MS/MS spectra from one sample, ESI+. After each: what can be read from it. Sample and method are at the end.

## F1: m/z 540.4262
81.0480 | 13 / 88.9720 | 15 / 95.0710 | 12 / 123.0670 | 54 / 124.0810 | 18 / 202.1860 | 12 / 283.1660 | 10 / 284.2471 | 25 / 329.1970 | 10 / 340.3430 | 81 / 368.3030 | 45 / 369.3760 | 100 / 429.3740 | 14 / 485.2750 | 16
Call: Ion formula C31H58NO6+; adduct and structure open. This scan alone may not settle the call. It comes off at 20.0 min.

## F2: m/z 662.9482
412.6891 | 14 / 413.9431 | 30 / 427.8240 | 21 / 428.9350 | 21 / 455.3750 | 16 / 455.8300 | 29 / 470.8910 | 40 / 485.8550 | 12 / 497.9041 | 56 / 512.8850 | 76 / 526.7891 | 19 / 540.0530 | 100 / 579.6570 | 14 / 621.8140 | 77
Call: Reads as inorganic or metal-containing ion. Estimated probability 0.65. It comes off at 20.0 min.

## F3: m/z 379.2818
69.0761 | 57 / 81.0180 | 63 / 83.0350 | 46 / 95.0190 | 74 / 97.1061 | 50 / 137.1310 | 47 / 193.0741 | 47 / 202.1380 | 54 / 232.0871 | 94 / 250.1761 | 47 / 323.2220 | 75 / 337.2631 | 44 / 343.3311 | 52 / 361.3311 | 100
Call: Best ion formula, uncertain: C21H40NaO4+. Another ion of the same compound would help confirm this. It comes off at 20.0 min.

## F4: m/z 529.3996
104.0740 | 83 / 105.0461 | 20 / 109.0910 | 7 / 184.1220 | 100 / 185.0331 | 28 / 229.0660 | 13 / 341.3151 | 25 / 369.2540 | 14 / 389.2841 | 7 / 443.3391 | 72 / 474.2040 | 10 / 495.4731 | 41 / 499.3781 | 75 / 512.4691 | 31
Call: Best ion formula, uncertain: C32H53N2O4+. It comes off at 20.0 min.

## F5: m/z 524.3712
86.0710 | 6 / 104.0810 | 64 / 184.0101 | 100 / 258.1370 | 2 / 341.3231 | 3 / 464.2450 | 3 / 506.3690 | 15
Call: Ion formula C26H55NO7P+; adduct and structure open. This scan alone may not settle the call. Much of the strong signal is not assigned to this ion. It comes off at 20.0 min.

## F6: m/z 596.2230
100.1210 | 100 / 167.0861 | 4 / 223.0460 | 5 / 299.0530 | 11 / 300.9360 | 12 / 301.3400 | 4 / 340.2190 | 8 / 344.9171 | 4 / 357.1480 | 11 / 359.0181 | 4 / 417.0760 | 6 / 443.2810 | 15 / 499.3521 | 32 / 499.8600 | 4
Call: Reads as siloxane background ion. This scan alone may not settle the call. Estimated probability 0.93. It comes off at 20.0 min.

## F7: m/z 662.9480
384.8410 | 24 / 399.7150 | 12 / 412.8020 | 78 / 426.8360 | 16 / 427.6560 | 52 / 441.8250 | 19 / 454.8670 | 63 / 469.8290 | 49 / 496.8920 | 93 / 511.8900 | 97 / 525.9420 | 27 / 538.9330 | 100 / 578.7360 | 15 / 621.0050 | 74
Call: Reads as inorganic or metal-containing ion. Estimated probability 0.65. It comes off at 20.0 min.

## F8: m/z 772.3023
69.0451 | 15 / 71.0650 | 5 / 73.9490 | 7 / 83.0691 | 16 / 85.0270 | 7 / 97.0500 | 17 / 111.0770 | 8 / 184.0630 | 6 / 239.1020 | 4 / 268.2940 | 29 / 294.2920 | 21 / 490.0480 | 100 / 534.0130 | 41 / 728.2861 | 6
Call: Best ion formula, uncertain: C35H50NO18+. This scan alone may not settle the call. It comes off at 20.0 min.

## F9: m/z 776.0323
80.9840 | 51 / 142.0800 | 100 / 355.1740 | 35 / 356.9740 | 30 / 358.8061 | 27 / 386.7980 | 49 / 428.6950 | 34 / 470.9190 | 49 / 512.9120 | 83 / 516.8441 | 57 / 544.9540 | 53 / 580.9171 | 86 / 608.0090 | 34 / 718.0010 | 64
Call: Reads as siloxane background ion. This scan alone may not settle the call. Estimated probability 0.93. It comes off at 20.0 min.

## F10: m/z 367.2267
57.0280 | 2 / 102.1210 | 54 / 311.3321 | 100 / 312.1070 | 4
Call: Ion formula C24H31O3+; adduct and structure open. This scan alone may not settle the call. Much of the strong signal is not assigned to this ion. It comes off at 20.0 min.

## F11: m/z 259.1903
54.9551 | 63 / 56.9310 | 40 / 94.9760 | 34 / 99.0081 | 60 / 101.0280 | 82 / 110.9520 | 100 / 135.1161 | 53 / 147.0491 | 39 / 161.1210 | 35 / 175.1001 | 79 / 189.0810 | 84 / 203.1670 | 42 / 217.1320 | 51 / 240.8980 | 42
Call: Best ion formula, uncertain: C14H27O4+. Much of the strong signal is not assigned to this ion. It comes off at 20.0 min.

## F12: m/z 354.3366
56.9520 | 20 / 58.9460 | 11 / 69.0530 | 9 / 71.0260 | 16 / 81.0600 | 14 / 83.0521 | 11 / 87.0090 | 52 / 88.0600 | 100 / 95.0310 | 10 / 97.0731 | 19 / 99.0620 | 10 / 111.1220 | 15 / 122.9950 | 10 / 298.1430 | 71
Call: Best ion formula, uncertain: C22H44NO2+. It comes off at 20.0 min.

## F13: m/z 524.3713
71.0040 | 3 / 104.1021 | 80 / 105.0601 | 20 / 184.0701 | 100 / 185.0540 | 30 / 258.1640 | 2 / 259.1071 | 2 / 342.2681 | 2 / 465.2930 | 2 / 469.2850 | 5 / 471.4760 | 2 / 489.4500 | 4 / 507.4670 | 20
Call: Ion formula C26H55NO7P+; adduct and structure open. It comes off at 20.0 min.

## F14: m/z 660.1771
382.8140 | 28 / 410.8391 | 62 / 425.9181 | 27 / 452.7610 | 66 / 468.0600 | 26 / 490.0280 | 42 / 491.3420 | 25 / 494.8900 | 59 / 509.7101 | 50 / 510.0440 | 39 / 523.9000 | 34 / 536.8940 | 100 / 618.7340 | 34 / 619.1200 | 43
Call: Best ion formula, uncertain: C27H34NO18+. Much of the strong signal is not assigned to this ion. It comes off at 20.0 min.

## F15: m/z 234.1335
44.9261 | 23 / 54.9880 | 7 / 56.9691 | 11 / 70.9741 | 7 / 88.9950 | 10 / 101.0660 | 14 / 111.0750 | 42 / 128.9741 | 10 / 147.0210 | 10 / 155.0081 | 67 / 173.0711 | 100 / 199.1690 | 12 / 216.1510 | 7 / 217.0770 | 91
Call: Best ion formula, uncertain: C10H20NO5+. Much of the strong signal is not assigned to this ion. It comes off at 20.0 min.

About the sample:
Organism or sample type: Homo sapiens
Mass spectrometer: Orbitrap Eclipse
Study design: Lipidomics of NIST SRM 1950 reference plasma was used to test a capillary LC/nanoelectrospray method on an Orbitrap Tribrid instrument. MS/MS acquisition in the Orbitrap analyzer was compared with acquisition in the quadrupole linear ion trap (QLT), each in triplicate.
Preparation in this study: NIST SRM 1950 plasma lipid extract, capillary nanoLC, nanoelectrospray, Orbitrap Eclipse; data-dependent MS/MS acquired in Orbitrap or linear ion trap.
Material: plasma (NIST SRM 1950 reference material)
Method: MS/MS in quadrupole linear ion trap
Title: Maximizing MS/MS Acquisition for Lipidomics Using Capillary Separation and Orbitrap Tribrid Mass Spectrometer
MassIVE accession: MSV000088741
